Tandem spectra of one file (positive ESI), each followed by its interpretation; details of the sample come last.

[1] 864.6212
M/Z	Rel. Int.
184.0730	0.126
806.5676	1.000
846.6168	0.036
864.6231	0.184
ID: A weak lead: Hex2Cer 34:1;O2, C46H87NO13, [M+H]+. The selected precursor is its M+2 isotope peak. Estimated probability 0.54. RT = 5.9 min

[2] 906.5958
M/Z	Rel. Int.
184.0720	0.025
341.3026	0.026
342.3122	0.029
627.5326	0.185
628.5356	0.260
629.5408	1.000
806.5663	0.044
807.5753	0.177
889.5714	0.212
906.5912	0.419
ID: The ion is C47H87NO13P+. Likely class: Glycerophospholipids. The selected precursor is its M+2 isotope peak. Estimated probability 0.91. RT = 6.0 min

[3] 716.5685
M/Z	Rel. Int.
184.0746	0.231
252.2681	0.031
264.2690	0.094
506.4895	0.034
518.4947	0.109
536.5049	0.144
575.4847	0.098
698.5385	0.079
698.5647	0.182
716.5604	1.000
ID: Precursor loses H2O to 698.5647, C6H12O6 to 536.5049. RT = 6.0 min

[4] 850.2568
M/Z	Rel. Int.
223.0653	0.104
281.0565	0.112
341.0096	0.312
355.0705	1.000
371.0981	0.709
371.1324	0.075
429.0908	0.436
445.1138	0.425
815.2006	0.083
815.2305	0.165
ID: Reads as siloxane background ion. Estimated probability 0.95. RT = 6.3 min

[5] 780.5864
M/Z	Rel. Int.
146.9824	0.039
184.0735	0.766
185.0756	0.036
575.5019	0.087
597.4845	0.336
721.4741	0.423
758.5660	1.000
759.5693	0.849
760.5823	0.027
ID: Ion formula probably C43H84NNaO7P+. The call may need more than this one scan. RT = 6.5 min

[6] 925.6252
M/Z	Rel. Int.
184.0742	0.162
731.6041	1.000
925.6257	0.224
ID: Ion formula probably C50H90N2O11P+. RT = 6.7 min

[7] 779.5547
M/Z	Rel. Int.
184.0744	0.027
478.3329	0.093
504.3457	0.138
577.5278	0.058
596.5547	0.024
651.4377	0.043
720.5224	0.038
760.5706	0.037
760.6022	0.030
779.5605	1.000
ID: Ion formula probably C40H80N2O10P+. Estimated probability 0.61. RT = 6.8 min.
Peaks:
  779.5605 C40H80N2O10P+ (precursor)
  720.5224 C38H75NO9P+
  577.5278 C36H69N2O3+
  504.3457 C26H51NO6P+
  478.3329 C24H49NO6P+
  184.0744 C5H15NO4P+

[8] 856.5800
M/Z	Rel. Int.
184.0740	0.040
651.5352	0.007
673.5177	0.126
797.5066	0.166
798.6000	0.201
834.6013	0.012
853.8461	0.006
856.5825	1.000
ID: The ion is C48H84NNaO8P+. Likely class: Glycerophospholipids. Estimated probability 0.91. RT = 6.9 min.
Peaks:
  856.5825 C48H84NNaO8P+ (precursor)
  797.5066 C45H75NaO8P+

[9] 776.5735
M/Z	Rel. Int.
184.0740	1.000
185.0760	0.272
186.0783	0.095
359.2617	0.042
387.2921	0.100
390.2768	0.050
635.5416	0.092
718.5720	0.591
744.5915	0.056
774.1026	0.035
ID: Probably PC 34:1;O, C42H82NO9P, as [M+H]+. Estimated probability 0.82. RT = 7.0 min.
Peaks:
  718.5720 C40H81NO7P+
  635.5416 C36H76O6P+
  390.2768 C20H41NO4P+
  387.2921 C25H39O3+
  184.0740 C5H15NO4P+

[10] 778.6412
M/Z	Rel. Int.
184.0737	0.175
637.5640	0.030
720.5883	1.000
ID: A weak lead: SM 37:1;O3, C42H85N2O7P, [M+NH4]+. This scan alone may not settle the call. Estimated probability 0.70. RT = 7.1 min.
Peaks:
  720.5883 C40H83NO7P+
  184.0737 C5H15NO4P+

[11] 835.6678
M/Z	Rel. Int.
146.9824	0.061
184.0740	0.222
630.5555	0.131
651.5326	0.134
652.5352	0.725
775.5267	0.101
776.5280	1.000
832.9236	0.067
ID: Ion formula probably C49H92N2O6P+. This scan alone may not settle the call. RT = 7.1 min

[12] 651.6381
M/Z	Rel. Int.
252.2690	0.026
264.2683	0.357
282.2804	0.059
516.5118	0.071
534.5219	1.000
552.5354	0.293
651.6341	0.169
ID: The ion is C41H83N2O3+. RT = 7.2 min

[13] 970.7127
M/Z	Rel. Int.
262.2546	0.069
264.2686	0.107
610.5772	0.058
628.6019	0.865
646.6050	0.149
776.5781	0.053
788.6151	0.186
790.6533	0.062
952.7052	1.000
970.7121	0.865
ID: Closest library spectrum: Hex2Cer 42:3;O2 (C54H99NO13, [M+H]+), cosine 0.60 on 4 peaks; too weak to name it. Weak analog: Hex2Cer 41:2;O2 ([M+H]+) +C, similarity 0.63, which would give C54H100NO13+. Precursor loses H2O to 952.7052. RT = 7.3 min

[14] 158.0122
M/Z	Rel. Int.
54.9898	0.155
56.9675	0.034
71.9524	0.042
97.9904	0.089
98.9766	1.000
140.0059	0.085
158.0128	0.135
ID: Reads as inorganic or metal-containing ion. Estimated probability 0.80. RT = 7.7 min

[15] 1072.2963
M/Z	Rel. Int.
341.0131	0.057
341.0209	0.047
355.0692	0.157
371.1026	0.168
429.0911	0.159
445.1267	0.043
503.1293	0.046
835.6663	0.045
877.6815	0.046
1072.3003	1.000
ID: Reads as siloxane background ion. This scan alone may not settle the call. Estimated probability 0.90. RT = 7.8 min

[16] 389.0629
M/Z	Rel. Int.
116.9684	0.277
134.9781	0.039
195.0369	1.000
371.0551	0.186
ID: The ion at 195.0369 would be the monomer if this is a proton-bound dimer. Precursor loses H2O to 371.0551. RT = 7.9 min

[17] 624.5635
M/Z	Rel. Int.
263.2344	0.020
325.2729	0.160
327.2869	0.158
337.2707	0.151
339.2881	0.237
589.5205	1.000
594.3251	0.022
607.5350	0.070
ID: Formula candidates: C37H74N3O4+ 0.36. RT = 7.9 min

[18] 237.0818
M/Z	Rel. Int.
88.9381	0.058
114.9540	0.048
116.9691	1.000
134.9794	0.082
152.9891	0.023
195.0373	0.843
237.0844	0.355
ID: Reads as calcium adduct ion (CaC8H21O3S+). Estimated probability 0.93. RT = 8.0 min

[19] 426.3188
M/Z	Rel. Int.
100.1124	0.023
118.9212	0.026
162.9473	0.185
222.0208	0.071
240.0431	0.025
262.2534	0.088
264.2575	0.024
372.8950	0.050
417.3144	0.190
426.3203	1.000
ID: By mass alone: 100.1124 C6H14N+. RT = 8.0 min

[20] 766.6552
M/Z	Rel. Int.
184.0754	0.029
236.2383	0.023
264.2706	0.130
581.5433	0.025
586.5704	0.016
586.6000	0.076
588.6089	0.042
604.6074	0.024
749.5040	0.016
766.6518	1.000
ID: Ion formula probably C46H88NO7+. Another ion of the same compound would help confirm this. Estimated probability 0.80. RT = 8.0 min.
Peaks:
  766.6518 C46H88NO7+ (precursor)
  604.6074 C40H78NO2+
  588.6089 C40H78NO+
  586.5704 C40H74O2+•
  264.2706 C18H34N+
  236.2383 C16H30N+
  184.0754 C12H10NO+

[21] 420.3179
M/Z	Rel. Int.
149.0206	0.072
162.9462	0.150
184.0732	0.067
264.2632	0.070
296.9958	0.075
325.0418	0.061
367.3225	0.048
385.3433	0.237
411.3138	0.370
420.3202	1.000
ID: Unknown. RT = 8.1 min

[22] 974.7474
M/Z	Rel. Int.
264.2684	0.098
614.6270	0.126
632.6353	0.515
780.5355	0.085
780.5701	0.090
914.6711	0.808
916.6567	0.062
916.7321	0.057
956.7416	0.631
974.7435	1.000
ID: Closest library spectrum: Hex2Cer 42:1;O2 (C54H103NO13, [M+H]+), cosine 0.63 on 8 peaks; too weak to name it. Precursor loses H2O to 956.7416. RT = 8.2 min

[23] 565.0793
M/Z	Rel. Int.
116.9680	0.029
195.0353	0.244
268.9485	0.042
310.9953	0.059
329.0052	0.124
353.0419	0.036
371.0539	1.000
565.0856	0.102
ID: Formula candidates: C27H22N2O8PS+ 0.09. RT = 8.3 min

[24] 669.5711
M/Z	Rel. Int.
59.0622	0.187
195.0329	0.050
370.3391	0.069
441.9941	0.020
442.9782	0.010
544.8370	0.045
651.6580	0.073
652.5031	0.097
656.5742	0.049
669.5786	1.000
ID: Ion formula probably C39H77N2O6+. Another ion of the same compound would help confirm this. RT = 8.4 min

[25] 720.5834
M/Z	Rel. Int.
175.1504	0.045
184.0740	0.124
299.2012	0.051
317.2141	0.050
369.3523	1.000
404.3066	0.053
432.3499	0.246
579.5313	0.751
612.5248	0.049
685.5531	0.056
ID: Ion formula probably C45H79NNaO4+. Another ion of the same compound would help confirm this. Estimated probability 0.74. RT = 8.6 min.
Peaks:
  579.5313 C35H72NaO4+
  432.3499 C27H46NO3+
  299.2012 C20H27O2+
  184.0740 C10H11NNaO+

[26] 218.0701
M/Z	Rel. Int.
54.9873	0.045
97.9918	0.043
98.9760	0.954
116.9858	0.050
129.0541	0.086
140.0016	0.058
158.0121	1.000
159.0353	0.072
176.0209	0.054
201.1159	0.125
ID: Reads as calcium adduct ion (CaC7H16NO4+). Estimated probability 0.62. RT = 8.6 min

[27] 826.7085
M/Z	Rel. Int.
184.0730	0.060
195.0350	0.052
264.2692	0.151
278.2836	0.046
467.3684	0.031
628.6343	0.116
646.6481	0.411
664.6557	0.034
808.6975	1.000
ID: Ion formula probably C49H96NO8+. This scan alone may not settle the call. RT = 8.6 min

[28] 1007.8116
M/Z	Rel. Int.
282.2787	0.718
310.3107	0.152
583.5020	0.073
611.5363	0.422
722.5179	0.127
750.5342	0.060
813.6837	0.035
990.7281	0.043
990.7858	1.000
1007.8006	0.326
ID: Ion formula probably C59H112N2O8P+. Estimated probability 0.65. RT = 8.7 min.
Peaks:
  990.7858 C59H109NO8P+
  722.5179 C41H73NO7P+
  310.3107 C20H40NO+
  282.2787 C18H36NO+
Structure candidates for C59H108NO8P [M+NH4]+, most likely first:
  CCCCCC=CCC=CCC=CCC=CCCCC(=O)OC(COC=CCCCCCCCCCCCCCCCC)COP(=O)(O)OCCNC(=O)CCCCCCCCCCCCCCC, p=0.27
  CCC=CCC=CCC=CCC=CCC=CCCCCCCCCCCCCCCCCCCCCCC(=O)OCC(O)COP(=O)(O)OCCNC(=O)CCCCCCCCCCCCCCC, p=0.07
  other, p=0.66

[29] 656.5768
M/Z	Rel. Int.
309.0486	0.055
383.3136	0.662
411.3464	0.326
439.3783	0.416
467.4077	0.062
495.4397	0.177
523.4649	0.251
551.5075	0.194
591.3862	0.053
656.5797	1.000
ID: The ion is C39H78NO6+. Likely class: Glycerolipids. Estimated probability 1.00. RT = 8.8 min.
Peaks:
  656.5797 C39H78NO6+ (precursor)
  495.4397 C31H59O4+
  467.4077 C29H55O4+
  439.3783 C27H51O4+
  411.3464 C25H47O4+

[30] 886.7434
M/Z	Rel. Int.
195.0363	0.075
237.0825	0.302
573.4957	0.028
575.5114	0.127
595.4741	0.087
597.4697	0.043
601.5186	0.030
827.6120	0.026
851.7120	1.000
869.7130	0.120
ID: Ion formula probably C55H100NO7+. RT = 8.9 min.
Peaks:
  851.7120 C55H95O6+

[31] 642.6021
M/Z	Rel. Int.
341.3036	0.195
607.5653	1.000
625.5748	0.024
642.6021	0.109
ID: Ion formula probably C39H80NO5+. RT = 8.9 min.
Peaks:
  642.6021 C39H80NO5+ (precursor)
  607.5653 C39H75O4+
  341.3036 C21H41O3+

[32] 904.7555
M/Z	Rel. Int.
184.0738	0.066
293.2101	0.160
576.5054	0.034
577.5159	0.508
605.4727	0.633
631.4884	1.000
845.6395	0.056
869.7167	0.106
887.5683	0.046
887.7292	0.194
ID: The ion is C55H102NO8+. RT = 9.1 min

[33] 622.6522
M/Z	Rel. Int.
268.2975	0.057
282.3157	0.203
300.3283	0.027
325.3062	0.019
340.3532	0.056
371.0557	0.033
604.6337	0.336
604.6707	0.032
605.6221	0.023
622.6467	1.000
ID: Ion formula probably C41H84NO2+. This scan alone may not settle the call. RT = 9.1 min

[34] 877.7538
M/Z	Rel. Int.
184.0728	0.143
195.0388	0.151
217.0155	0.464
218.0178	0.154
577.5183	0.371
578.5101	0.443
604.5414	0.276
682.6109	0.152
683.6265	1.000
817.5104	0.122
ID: Ion formula probably C53H101N2O7+. Another ion of the same compound would help confirm this. Estimated probability 0.55. RT = 9.3 min.
Peaks:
  683.6265 C45H81NO3+•
  184.0728 C9H12O4+•

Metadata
Sample origin: Homo sapiens
Run details: material: blood plasma; method: QTOF positive mode; clinical group: treatment-resistant depression; treatment: electroconvulsive therapy; time: about 3 weeks, before tenth ECT
Data set: Metabolomics Workbench ST000775 - GNPS - Michigan Biomarkers for Refractory Depression (Bluebird) metabolomics pilot study
